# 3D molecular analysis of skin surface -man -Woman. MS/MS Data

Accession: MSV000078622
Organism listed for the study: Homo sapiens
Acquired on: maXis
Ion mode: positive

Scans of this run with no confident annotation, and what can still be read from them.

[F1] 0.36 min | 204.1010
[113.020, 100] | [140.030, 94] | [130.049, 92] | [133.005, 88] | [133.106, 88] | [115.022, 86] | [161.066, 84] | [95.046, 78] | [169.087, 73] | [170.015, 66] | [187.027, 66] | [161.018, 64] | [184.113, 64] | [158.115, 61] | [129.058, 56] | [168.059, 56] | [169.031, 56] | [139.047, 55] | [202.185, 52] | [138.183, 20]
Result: Best ion formula, uncertain: C10H15NNaO2+. Another ion of the same compound would help confirm this. Much of the strong signal is not assigned to this ion.

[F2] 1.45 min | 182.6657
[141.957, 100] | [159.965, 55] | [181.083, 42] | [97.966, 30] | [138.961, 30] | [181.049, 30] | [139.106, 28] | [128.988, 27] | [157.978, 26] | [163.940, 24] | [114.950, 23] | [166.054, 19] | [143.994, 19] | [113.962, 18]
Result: Reads as inorganic or metal-containing ion.

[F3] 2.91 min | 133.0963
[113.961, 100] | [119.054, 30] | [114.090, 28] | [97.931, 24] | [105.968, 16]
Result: Best ion formula, uncertain: C5H13N2O2+. Much of the strong signal is not assigned to this ion.
